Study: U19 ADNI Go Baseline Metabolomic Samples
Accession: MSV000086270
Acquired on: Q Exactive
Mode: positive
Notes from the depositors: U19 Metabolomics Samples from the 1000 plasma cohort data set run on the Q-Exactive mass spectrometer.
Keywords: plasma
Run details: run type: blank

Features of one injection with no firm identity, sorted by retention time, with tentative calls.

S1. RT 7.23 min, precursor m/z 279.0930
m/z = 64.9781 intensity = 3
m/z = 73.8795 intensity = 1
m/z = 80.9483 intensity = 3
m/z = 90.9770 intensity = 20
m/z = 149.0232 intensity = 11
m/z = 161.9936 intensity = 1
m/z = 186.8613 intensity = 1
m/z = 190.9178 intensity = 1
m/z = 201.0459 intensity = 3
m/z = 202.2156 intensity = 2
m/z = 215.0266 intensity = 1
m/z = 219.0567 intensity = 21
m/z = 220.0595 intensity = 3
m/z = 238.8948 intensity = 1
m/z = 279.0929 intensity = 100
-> Ion formula C18H16OP+; adduct and structure open. This scan alone may not settle the call.

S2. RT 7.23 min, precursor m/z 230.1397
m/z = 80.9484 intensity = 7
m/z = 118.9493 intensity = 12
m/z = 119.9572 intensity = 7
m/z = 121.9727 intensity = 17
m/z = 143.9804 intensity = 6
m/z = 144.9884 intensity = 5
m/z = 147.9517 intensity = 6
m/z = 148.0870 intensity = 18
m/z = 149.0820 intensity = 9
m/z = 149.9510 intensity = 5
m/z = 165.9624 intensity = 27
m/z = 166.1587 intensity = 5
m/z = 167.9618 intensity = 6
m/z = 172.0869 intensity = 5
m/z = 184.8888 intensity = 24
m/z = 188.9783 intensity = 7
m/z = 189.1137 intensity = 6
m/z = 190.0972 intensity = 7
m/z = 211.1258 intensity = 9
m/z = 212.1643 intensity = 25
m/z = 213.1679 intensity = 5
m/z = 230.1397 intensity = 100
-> Best ion formula, uncertain: C12H16N5+. The call may need more than this one scan.

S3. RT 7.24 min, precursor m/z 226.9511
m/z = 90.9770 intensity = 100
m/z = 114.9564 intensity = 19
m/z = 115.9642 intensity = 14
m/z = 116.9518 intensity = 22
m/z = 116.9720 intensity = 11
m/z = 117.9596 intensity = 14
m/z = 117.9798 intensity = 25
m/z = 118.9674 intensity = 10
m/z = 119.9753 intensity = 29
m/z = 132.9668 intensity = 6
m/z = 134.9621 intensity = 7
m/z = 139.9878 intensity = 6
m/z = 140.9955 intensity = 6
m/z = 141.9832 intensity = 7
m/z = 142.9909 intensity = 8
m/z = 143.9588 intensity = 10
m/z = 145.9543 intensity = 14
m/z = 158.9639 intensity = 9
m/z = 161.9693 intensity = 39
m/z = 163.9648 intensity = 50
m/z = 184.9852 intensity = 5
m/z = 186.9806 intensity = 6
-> Likely inorganic or metal-containing ion. (p = 0.80)

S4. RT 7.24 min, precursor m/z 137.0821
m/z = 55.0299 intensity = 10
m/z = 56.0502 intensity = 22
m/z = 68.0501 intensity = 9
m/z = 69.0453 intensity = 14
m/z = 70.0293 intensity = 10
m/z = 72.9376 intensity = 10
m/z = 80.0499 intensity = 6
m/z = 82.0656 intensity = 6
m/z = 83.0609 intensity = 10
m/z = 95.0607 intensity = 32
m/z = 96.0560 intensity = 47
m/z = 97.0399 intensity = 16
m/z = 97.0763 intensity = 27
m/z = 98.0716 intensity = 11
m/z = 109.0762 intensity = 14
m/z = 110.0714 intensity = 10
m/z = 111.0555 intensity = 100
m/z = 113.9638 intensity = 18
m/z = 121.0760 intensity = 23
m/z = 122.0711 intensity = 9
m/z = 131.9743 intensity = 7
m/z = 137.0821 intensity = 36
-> Ion formula C6H9N4+; adduct and structure open.

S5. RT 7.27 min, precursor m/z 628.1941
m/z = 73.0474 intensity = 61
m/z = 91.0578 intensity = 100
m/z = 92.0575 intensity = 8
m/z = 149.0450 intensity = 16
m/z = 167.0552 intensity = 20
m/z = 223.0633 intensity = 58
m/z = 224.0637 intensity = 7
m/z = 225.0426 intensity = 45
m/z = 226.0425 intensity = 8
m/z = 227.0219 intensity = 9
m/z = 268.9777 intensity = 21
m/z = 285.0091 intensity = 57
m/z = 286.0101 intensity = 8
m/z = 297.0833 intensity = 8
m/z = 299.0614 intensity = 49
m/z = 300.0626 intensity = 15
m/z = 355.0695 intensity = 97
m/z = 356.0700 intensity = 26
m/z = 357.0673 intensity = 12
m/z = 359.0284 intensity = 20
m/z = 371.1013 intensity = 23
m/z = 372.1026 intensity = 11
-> Likely siloxane background ion. (p = 0.95)

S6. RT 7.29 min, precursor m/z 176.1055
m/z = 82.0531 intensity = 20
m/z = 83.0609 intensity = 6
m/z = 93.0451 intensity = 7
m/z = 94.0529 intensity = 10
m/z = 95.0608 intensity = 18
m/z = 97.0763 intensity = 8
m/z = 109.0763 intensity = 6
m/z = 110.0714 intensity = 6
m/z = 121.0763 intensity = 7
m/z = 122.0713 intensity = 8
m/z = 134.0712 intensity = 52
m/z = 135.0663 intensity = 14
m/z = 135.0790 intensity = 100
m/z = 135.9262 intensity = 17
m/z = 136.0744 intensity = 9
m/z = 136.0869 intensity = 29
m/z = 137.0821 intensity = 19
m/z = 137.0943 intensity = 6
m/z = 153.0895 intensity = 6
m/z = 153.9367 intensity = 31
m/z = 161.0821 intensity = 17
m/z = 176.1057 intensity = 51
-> Low-mass fragments fit 161.0821 C8H9N4+, 137.0821 C6H9N4+, 136.0869 C7H10N3+, 135.0663 C6H7N4+, 134.0712 C7H8N3+, 122.0713 C6H8N3+, 121.0763 C7H9N2+, 110.0714 C5H8N3+, 109.0763 C6H9N2+, 97.0763 C5H9N2+.

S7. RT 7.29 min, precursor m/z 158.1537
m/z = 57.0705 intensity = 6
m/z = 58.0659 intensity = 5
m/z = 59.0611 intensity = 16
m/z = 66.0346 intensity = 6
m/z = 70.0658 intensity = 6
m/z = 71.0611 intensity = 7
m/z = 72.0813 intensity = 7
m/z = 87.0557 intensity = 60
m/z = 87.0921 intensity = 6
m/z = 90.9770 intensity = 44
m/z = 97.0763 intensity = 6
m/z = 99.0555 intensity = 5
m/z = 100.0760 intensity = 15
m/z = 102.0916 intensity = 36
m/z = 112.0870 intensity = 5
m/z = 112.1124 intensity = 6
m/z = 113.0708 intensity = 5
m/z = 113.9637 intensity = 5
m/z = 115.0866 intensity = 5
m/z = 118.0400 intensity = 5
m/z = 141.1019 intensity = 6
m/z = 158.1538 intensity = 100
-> Likely formula C9H19NO ([M+H]+, ion C9H20NO+).

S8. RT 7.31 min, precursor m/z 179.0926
m/z = 68.0502 intensity = 11 annotation = C4H6N+
m/z = 95.0607 intensity = 22 annotation = C5H7N2+ (C3H4N2O lost)
m/z = 97.0763 intensity = 26 annotation = C5H9N2+ (C3H2N2O lost)
m/z = 98.9617 intensity = 15
m/z = 110.0714 intensity = 20 annotation = C5H8N3+ (C3H3NO lost)
m/z = 111.0918 intensity = 13 annotation = C6H11N2+ (C2N2O lost)
m/z = 111.9685 intensity = 54
m/z = 112.0870 intensity = 22 annotation = C5H10N3+ (C3HNO lost)
m/z = 113.9639 intensity = 30
m/z = 116.9720 intensity = 86
m/z = 122.0716 intensity = 12 annotation = C6H8N3+ (C2H3NO lost)
m/z = 129.9790 intensity = 12
m/z = 136.0869 intensity = 27 annotation = C7H10N3+ (HNCO lost)
m/z = 137.0820 intensity = 100 annotation = C6H9N4+ (C2H2O lost)
m/z = 138.0663 intensity = 12 annotation = C6H8N3O+ (C2H3N lost)
m/z = 138.1024 intensity = 31
m/z = 139.0977 intensity = 37
m/z = 139.9635 intensity = 11
m/z = 139.9877 intensity = 45
m/z = 161.0823 intensity = 12 annotation = C8H9N4+ (H2O lost)
m/z = 162.1025 intensity = 17
m/z = 179.0927 intensity = 16 annotation = C8H11N4O+ (precursor)
-> Likely formula C8H10N4O ([M+H]+, ion C8H11N4O+). This scan alone may not settle the call. (p = 0.79)

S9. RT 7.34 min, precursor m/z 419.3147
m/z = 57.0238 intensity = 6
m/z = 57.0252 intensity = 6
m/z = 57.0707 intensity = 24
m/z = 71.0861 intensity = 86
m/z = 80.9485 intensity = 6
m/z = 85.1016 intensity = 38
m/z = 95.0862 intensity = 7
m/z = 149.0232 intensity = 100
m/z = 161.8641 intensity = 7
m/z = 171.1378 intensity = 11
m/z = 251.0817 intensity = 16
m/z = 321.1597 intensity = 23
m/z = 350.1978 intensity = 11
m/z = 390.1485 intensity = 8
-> Ranked ion formulas (unconfirmed): C26H43O4+ (47% of fragment height). If right, neutral C26H42O4, [M+H]+. Assuming C26H43O4+: main product ions: 171.1378 C10H19O2+, 149.0232 C8H5O3+, 95.0862 C7H11+, 85.1016 C6H13+, 71.0861 C5H11+, 57.0707 C4H9+.

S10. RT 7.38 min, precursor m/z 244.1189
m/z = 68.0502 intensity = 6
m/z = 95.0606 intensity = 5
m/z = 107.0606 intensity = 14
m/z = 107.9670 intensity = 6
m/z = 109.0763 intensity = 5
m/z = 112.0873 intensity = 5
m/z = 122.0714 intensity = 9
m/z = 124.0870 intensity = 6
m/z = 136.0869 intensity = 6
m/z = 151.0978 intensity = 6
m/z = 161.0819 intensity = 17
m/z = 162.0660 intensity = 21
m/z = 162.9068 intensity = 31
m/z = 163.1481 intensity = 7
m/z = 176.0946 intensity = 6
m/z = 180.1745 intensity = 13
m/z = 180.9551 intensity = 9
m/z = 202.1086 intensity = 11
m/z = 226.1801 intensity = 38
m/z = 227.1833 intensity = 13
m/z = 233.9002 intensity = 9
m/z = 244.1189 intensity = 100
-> Precursor loses C2H2O to 202.1086. Low-mass fragments fit 161.0819 C8H9N4+, 151.0978 C7H11N4+, 136.0869 C7H10N3+, 124.0870 C6H10N3+, 122.0714 C6H8N3+, 112.0873 C5H10N3+, 109.0763 C6H9N2+, 107.0606 C6H7N2+, 95.0606 C5H7N2+.

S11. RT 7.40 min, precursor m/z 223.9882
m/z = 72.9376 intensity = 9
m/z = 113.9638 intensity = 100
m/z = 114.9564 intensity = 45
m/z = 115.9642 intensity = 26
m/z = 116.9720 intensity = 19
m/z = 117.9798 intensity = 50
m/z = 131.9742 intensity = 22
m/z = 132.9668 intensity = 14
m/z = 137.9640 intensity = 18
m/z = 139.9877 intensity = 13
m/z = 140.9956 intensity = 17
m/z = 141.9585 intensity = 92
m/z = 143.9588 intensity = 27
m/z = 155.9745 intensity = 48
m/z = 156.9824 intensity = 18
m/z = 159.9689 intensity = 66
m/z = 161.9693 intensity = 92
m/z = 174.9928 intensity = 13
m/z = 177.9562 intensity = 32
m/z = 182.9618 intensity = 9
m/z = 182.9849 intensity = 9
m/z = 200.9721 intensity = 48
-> Likely inorganic or metal-containing ion. (p = 0.80)

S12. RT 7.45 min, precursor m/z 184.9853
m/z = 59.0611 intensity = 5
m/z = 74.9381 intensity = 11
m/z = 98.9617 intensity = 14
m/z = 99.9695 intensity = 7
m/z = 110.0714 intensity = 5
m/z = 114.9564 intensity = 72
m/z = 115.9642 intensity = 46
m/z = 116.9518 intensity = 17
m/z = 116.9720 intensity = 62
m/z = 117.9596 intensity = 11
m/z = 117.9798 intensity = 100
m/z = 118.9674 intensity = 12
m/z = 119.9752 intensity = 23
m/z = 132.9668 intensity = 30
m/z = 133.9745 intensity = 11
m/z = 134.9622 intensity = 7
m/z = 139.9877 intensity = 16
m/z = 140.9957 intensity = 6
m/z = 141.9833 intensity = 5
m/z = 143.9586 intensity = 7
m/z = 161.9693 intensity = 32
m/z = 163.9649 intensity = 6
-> Likely inorganic or metal-containing ion. This scan alone may not settle the call. (p = 0.78)

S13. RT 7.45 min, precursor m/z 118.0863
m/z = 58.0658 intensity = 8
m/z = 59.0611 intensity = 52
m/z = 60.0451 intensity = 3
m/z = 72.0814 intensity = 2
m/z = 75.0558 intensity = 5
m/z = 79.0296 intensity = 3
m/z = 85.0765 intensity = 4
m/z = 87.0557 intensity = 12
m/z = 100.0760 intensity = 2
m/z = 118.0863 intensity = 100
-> Ion formula C5H12NO2+; adduct and structure open.

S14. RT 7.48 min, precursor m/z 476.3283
m/z = 57.0706 intensity = 10 annotation = C4H9+
m/z = 235.0516 intensity = 24 annotation = C12H12O3P+
m/z = 291.1139 intensity = 52 annotation = C16H20O3P+
m/z = 292.1174 intensity = 10
m/z = 347.1765 intensity = 100 annotation = C20H28O3P+
m/z = 348.1798 intensity = 23
m/z = 403.2391 intensity = 38 annotation = C24H36O3P+ (C4H11N lost)
m/z = 404.2424 intensity = 11
m/z = 459.3018 intensity = 12 annotation = C28H44O3P+ (NH3 lost)
m/z = 460.3059 intensity = 4
-> Tentatively bis(2,4-ditert-butylphenyl) hydrogen phosphite, CC(C)(C)c1ccc(OP(O)Oc2ccc(C(C)(C)C)cc2C(C)(C)C)c(C(C)(C)C)c1 (C28H43O3P, [M+NH4]+). Likely class: Benzene and substituted derivatives. (p = 0.59).
Possible structures for C28H43O3P [M+NH4]+ (probability): bis(2,4-ditert-butylphenyl) hydrogen phosphite, CC(C)(C)c1ccc(OP(O)Oc2ccc(C(C)(C)C)cc2C(C)(C)C)c(C(C)(C)C)c1, p=0.59; other, p=0.41

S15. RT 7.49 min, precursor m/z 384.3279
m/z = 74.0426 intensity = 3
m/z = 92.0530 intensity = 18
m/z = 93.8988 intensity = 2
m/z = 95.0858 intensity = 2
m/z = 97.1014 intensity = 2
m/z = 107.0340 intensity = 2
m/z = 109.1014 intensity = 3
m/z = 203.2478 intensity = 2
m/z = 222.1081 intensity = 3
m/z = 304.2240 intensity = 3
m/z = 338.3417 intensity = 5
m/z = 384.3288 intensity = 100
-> Ranked ion formulas (unconfirmed): C23H46NOS+ (54% of fragment height). Low-mass fragments fit 109.1014 C8H13+, 107.0340 C3H7O4+, 97.1014 C7H13+, 95.0858 C7H11+.

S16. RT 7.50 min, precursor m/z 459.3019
m/z = 57.0706 intensity = 19 annotation = C4H9+
m/z = 62.0395 intensity = 4
m/z = 74.9826 intensity = 5
m/z = 81.0010 intensity = 5
m/z = 98.9426 intensity = 5
m/z = 108.0720 intensity = 5
m/z = 116.9406 intensity = 5
m/z = 119.0857 intensity = 15 annotation = C9H11+
m/z = 143.0275 intensity = 5
m/z = 235.0517 intensity = 65 annotation = C12H12O3P+
m/z = 236.0553 intensity = 6
m/z = 291.1141 intensity = 55 annotation = C16H20O3P+
m/z = 292.1166 intensity = 15
m/z = 302.1601 intensity = 5
m/z = 304.7234 intensity = 6
m/z = 347.1767 intensity = 100 annotation = C20H28O3P+
m/z = 348.1799 intensity = 20
-> Likely formula C28H43O3P ([M+H]+, ion C28H44O3P+). Likely class: Benzene and substituted derivatives. (p = 0.89).
Possible structures for C28H43O3P [M+H]+ (probability): bis(2,4-ditert-butylphenyl) hydrogen phosphite, CC(C)(C)c1ccc(OP(O)Oc2ccc(C(C)(C)C)cc2C(C)(C)C)c(C(C)(C)C)c1, p=0.49; bis(3,5-ditert-butylphenyl) hydrogen phosphite, CC(C)(C)c1cc(OP(O)Oc2cc(C(C)(C)C)cc(C(C)(C)C)c2)cc(C(C)(C)C)c1, p=0.03; bis(3,4-ditert-butylphenyl) hydrogen phosphite, CC(C)(C)c1ccc(OP(O)Oc2ccc(C(C)(C)C)c(C(C)(C)C)c2)cc1C(C)(C)C, p=0.03; other, p=0.45

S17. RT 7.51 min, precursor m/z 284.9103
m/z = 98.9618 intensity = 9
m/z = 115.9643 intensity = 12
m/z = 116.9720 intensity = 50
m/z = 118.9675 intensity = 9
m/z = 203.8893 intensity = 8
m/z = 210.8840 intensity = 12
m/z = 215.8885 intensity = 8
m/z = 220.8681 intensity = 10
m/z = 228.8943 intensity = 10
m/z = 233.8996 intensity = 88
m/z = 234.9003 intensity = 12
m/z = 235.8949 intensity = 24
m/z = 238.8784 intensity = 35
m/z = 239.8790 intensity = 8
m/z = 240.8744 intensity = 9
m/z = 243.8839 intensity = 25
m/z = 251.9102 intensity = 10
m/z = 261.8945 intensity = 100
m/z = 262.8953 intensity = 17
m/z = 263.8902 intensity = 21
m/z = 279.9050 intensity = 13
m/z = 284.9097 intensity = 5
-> Likely inorganic or metal-containing ion. (p = 0.80)

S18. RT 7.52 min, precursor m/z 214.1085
m/z = 97.0763 intensity = 15 annotation = C5H9N2+
m/z = 122.0714 intensity = 24 annotation = C6H8N3+ (C5H4N2 lost)
m/z = 131.9297 intensity = 60
m/z = 132.0556 intensity = 16 annotation = C7H6N3+ (C4H6N2 lost)
m/z = 133.0635 intensity = 17 annotation = C7H7N3+•
m/z = 133.9306 intensity = 60
m/z = 134.0712 intensity = 31 annotation = C7H8N3+ (C4H4N2 lost)
m/z = 136.0869 intensity = 13 annotation = C7H10N3+ (C4H2N2 lost)
m/z = 146.0712 intensity = 15 annotation = C8H8N3+ (C3H4N2 lost)
m/z = 147.0663 intensity = 12 annotation = C7H7N4+ (C4H5N lost)
m/z = 148.0868 intensity = 11 annotation = C8H10N3+ (C3H2N2 lost)
m/z = 149.9402 intensity = 100
m/z = 151.9411 intensity = 92
m/z = 172.9562 intensity = 16
m/z = 173.0820 intensity = 70 annotation = C9H9N4+ (C2H3N lost)
m/z = 174.0781 intensity = 21 annotation = C8H8N5+ (C3H4 lost)
m/z = 174.0900 intensity = 80 annotation = C9H10N4+•
m/z = 174.9563 intensity = 12
m/z = 175.0980 intensity = 25 annotation = C9H11N4+ (C2HN lost)
m/z = 187.0975 intensity = 11 annotation = C10H11N4+ (HCN lost)
m/z = 192.0191 intensity = 17
m/z = 214.1086 intensity = 43 annotation = C11H12N5+ (precursor)
-> Best ion formula, uncertain: C11H12N5+. This scan alone may not settle the call. (p = 0.83)

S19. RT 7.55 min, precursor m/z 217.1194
m/z = 68.0501 intensity = 32 annotation = C4H6N+
m/z = 81.0452 intensity = 31 annotation = C4H5N2+
m/z = 95.0607 intensity = 34 annotation = C5H7N2+
m/z = 97.0763 intensity = 35 annotation = C5H9N2+
m/z = 109.0763 intensity = 29 annotation = C6H9N2+
m/z = 110.0715 intensity = 59 annotation = C5H8N3+
m/z = 122.0712 intensity = 32 annotation = C6H8N3+ (C4H5N3 lost)
m/z = 134.0712 intensity = 67 annotation = C7H8N3+ (C3H5N3 lost)
m/z = 135.0665 intensity = 54 annotation = C6H7N4+ (C4H6N2 lost)
m/z = 135.9257 intensity = 56
m/z = 136.0869 intensity = 75 annotation = C7H10N3+ (C3H3N3 lost)
m/z = 137.0820 intensity = 46 annotation = C6H9N4+ (C4H4N2 lost)
m/z = 149.0820 intensity = 53 annotation = C7H9N4+ (C3H4N2 lost)
m/z = 153.9369 intensity = 71
m/z = 161.0819 intensity = 60 annotation = C8H9N4+ (C2H4N2 lost)
m/z = 175.0979 intensity = 92 annotation = C9H11N4+ (CH2N2 lost)
m/z = 176.0931 intensity = 100 annotation = C8H10N5+ (C2H3N lost)
m/z = 177.1135 intensity = 53
m/z = 178.1087 intensity = 77 annotation = C8H12N5+ (C2HN lost)
m/z = 200.0930 intensity = 70 annotation = C10H10N5+ (NH3 lost)
m/z = 202.1084 intensity = 35
m/z = 217.1197 intensity = 95 annotation = C10H13N6+ (precursor)
-> Best ion formula, uncertain: C10H13N6+. This scan alone may not settle the call. (p = 0.79)

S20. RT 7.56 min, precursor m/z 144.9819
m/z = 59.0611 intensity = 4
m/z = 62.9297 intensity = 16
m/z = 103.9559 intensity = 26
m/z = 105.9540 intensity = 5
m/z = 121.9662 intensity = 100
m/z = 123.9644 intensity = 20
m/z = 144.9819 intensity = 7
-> Likely inorganic or metal-containing ion. (p = 0.80)

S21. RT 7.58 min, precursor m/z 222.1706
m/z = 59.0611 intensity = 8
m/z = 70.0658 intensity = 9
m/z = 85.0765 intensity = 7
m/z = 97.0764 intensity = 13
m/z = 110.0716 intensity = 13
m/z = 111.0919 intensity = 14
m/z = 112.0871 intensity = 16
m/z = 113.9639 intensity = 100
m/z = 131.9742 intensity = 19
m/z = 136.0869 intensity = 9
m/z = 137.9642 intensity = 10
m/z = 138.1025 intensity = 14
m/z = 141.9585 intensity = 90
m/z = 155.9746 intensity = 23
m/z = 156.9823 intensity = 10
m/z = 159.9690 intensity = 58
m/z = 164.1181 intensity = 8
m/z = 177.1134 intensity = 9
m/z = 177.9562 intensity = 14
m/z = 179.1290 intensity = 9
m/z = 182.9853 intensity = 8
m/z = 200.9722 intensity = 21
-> Best ion formula, uncertain: C11H20N5+. The call may need more than this one scan. Some main peaks are unassigned, so the spectrum may be mixed.

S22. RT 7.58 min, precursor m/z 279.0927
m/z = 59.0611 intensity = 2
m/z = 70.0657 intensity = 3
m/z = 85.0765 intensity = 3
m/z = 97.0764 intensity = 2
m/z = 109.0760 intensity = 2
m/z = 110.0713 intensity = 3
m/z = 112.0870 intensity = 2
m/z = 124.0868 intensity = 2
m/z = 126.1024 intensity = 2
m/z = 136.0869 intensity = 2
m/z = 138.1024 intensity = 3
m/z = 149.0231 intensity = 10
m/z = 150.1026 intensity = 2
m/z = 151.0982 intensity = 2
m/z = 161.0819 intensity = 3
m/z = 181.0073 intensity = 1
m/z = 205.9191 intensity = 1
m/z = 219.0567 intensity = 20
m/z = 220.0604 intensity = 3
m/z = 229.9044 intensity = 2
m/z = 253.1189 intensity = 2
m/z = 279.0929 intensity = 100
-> Low-mass fragments fit 161.0819 C8H9N4+, 151.0982 C7H11N4+, 150.1026 C8H12N3+, 138.1024 C7H12N3+, 136.0869 C7H10N3+, 126.1024 C6H12N3+, 124.0868 C6H10N3+, 112.0870 C5H10N3+, 110.0713 C5H8N3+, 109.0760 C6H9N2+, 97.0764 C5H9N2+, 85.0765 C4H9N2+. Commonly read as 110.0713 (histidine immonium), though other structures fit.
